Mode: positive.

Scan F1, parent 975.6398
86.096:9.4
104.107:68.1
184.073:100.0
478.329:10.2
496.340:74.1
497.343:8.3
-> By mass alone: 104.107 C5H14NO+, 86.096 C5H12N+. Often a marker: 104.107 (choline); isomers are possible. tR 388 s.

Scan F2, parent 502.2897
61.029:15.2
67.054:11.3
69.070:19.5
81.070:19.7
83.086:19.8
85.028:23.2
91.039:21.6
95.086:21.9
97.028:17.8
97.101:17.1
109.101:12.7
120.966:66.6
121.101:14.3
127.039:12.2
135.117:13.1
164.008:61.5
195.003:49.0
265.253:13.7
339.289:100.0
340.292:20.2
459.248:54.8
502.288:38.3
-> Ion C23H46NNaO7P+, likely [M+Na]+ of C23H46NO7P; structure open. Estimated probability 0.95. tR 388 s.
Annotated peaks: 61.029 C2H5O2+ | 67.054 C5H7+ | 69.070 C5H9+ | 81.070 C6H9+ | 83.086 C6H11+ | 85.028 C4H5O2+ | 91.039 C3H7O3+ | 95.086 C7H11+ | 97.028 C5H5O2+ | 97.101 C7H13+ | 109.101 C8H13+ | 121.101 C9H13+ | 127.039 C6H7O3+ | 135.117 C10H15+ | 164.008 C2H8NNaO4P+ | 195.003 C3H9NaO6P+ | 265.253 C18H33O+ | 339.289 C21H39O3+ | 459.248 C21H41NaO7P+ | 502.288 C23H46NNaO7P+ (precursor)

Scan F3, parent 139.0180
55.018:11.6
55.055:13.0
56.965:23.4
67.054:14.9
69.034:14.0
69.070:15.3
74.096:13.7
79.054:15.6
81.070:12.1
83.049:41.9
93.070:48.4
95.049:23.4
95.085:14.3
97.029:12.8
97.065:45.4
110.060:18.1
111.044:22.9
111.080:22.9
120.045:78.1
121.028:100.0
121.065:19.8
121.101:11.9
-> Probably not a sample metabolite as such: calcium adduct ion, CaC4H7N2O+. This scan alone may not settle the call. Estimated probability 0.77. tR 388 s.

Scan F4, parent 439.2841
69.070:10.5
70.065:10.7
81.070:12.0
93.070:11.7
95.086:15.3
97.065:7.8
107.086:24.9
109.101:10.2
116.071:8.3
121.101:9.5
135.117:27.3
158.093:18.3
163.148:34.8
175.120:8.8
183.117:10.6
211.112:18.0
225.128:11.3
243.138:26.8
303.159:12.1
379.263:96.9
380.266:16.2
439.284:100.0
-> Losses from the precursor: C2H4O2 to 379.263. By mass alone: 163.148 C12H19+, 158.093 C6H12N3O2+, 135.117 C10H15+, 121.101 C9H13+, 116.071 C5H10NO2+, 109.101 C8H13+, 107.086 C8H11+, 97.065 C6H9O+, 95.086 C7H11+, 93.070 C7H9+, 81.070 C6H9+, 70.065 C4H8N+, 69.070 C5H9+. tR 390 s.

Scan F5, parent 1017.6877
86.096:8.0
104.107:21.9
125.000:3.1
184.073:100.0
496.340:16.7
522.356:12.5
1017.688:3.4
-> By mass alone: 104.107 C5H14NO+, 86.096 C5H12N+. Often a marker: 104.107 (choline); isomers are possible. tR 390 s.

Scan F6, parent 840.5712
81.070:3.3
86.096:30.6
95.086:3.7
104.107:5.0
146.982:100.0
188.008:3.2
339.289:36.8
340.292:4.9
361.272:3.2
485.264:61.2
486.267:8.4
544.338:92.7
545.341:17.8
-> Best ion formula, uncertain: C42H82NO15+. This scan alone may not settle the call. tR 391 s.

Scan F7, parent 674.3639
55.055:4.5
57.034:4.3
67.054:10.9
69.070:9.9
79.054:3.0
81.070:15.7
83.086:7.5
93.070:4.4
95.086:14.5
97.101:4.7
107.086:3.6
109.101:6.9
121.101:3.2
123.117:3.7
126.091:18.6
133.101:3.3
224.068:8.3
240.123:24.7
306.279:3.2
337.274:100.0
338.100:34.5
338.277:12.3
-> By mass alone: 126.091 C7H12NO+, 109.101 C8H13+, 95.086 C7H11+, 83.086 C6H11+, 81.070 C6H9+, 69.070 C5H9+, 67.054 C5H7+. tR 391 s.

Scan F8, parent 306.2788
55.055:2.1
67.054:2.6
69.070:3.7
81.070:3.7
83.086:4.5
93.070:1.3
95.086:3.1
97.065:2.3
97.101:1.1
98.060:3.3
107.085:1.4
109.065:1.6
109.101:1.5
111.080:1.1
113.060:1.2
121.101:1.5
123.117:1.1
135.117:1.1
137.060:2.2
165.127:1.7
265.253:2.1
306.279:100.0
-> Best ion formula, uncertain: C20H36NO+. Estimated probability 0.87. tR 392 s.
Annotated peaks: 55.055 C4H7+ | 67.054 C5H7+ | 69.070 C5H9+ | 81.070 C6H9+ | 83.086 C6H11+ | 93.070 C7H9+ | 95.086 C7H11+ | 97.065 C6H9O+ | 97.101 C7H13+ | 98.060 C5H8NO+ | 107.085 C8H11+ | 109.065 C7H9O+ | 109.101 C8H13+ | 111.080 C7H11O+ | 121.101 C9H13+ | 123.117 C9H15+ | 135.117 C10H15+ | 165.127 C11H17O+ | 265.253 C18H33O+ | 306.279 C20H36NO+ (precursor)

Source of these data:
Organism: Alternaria
Mass spectrometer: Q Exactive
Sample: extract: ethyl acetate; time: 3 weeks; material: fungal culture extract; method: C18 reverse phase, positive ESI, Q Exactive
Project: Chemical and Genetic Fungal Diversity
